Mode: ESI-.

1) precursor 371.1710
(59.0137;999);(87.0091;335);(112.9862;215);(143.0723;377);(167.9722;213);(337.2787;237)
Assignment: Composition C18H27O8-; not identified further. A better scan would help confirm this. The spectrum may be mixed. It comes off at 14.9 min. Collision energy 30.
Annotated peaks: 143.0723 = C7H11O3-; 87.0091 = C3H3O3-; 59.0137 = C2H3O2-

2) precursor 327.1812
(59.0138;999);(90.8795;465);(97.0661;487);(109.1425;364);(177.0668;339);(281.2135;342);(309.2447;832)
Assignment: Composition C17H27O6-; not identified further. A better scan would help confirm this. The spectrum may be mixed. It comes off at 14.9 min. Collision energy 30.

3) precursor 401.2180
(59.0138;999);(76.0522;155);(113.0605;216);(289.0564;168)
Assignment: Ion formula probably C20H33O8-. The spectrum may be mixed. It comes off at 14.9 min. Collision energy 30.
Annotated peaks: 113.0605 = C6H9O2-; 59.0138 = C2H3O2-

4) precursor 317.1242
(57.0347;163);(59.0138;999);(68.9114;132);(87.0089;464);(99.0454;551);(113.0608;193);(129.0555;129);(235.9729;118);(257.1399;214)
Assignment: Ion formula probably C14H21O8-. The spectrum may be mixed. It comes off at 14.9 min. Collision energy 30.
Annotated peaks: 129.0555 = C6H9O3- (loss of C8H12O5); 113.0608 = C6H9O2-; 99.0454 = C5H7O2-; 87.0089 = C3H3O3-; 59.0138 = C2H3O2-; 57.0347 = C3H5O-

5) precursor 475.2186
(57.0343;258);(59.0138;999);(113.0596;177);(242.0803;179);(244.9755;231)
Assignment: Ion formula probably C22H35O11-. A better scan would help confirm this. The spectrum may be mixed. It comes off at 14.8 min. Collision energy 30.
Annotated peaks: 242.0803 = C11H14O6-•; 59.0138 = C2H3O2-; 57.0343 = C3H5O-

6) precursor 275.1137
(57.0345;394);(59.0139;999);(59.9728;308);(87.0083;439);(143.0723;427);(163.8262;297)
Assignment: Ion formula probably C12H19O7-. The spectrum may be mixed. It comes off at 14.8 min. Collision energy 30.
Annotated peaks: 143.0723 = C7H11O3- (loss of C5H8O4); 87.0083 = C3H3O3- (loss of C9H16O4); 59.0139 = C2H3O2-; 57.0345 = C3H5O-

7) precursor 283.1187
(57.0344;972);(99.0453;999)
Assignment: Ion formula probably C14H19O6-. The spectrum may be mixed. It comes off at 14.8 min. Collision energy 30.
Annotated peaks: 99.0453 = C5H7O2- (loss of C9H12O4); 57.0344 = C3H5O-

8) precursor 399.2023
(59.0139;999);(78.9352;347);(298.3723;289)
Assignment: Ion formula probably C20H31O8-. The spectrum may be mixed. It comes off at 14.8 min. Collision energy 30.
Annotated peaks: 59.0139 = C2H3O2-

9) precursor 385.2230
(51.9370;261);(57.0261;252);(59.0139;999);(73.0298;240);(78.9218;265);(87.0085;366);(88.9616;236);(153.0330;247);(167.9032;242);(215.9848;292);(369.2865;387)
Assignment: Ion formula probably C20H33O7-. A better scan would help confirm this. Some main peaks are unassigned, so the spectrum may be mixed. The spectrum may be mixed. It comes off at 14.8 min. Collision energy 30.

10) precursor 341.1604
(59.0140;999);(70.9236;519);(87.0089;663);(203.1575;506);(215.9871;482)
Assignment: Ion formula probably C17H25O7-. The spectrum may be mixed. It comes off at 14.8 min. Collision energy 30.
Annotated peaks: 87.0089 = C3H3O3-; 59.0140 = C2H3O2-

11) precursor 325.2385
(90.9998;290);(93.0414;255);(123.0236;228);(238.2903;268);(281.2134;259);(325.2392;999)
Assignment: Ion formula probably C19H33O4-. A better scan would help confirm this. The spectrum may be mixed. It comes off at 14.8 min. Collision energy 30.

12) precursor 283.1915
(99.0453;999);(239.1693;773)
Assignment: Likely formula C16H28O4 ([M-H]-, ion C16H27O4-). The spectrum may be mixed. It comes off at 14.8 min. Collision energy 30.
Annotated peaks: 99.0453 = C5H7O2- (loss of C11H20O2)

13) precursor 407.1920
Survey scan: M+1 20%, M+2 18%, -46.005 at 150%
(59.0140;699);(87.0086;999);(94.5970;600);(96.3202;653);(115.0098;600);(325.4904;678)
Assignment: Composition C18H31O10-; not identified further. Some main peaks are unassigned, so the spectrum may be mixed. It comes off at 14.9 min. Collision energy 30.

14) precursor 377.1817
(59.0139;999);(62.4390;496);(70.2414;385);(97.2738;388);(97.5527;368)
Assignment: Composition C17H29O9-; not identified further. A better scan would help confirm this. Some main peaks are unassigned, so the spectrum may be mixed. The spectrum may be mixed. It comes off at 14.8 min. Collision energy 30.

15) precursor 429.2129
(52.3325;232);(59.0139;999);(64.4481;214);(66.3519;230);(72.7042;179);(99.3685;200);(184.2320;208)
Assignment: Composition C21H33O9-; not identified further. A better scan would help confirm this. Some main peaks are unassigned, so the spectrum may be mixed. The spectrum may be mixed. It comes off at 14.8 min. Collision energy 30.

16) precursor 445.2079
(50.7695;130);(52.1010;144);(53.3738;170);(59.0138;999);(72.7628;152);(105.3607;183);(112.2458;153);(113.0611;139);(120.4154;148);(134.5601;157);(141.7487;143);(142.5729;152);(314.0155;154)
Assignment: Ion formula probably C21H33O10-. A better scan would help confirm this. Some main peaks are unassigned, so the spectrum may be mixed. The spectrum may be mixed. It comes off at 14.8 min. Collision energy 30.

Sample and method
Organism: Caenorhabditis elegans
MS platform: Thermo Orbitrap ID-X Tribrid
Preparation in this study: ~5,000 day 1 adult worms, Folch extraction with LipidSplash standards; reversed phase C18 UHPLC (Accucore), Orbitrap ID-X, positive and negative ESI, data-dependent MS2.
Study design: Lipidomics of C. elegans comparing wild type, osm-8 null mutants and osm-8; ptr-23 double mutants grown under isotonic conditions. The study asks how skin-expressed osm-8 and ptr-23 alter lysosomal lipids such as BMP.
Material: whole worms (day 1 adults)
Genotype: osm-8(dr170) mutant
Method: negative mode lipidomics, C18
Medium: NGM plates with OP50, 51 mM NaCl
Time: day 1 adult
Dataset: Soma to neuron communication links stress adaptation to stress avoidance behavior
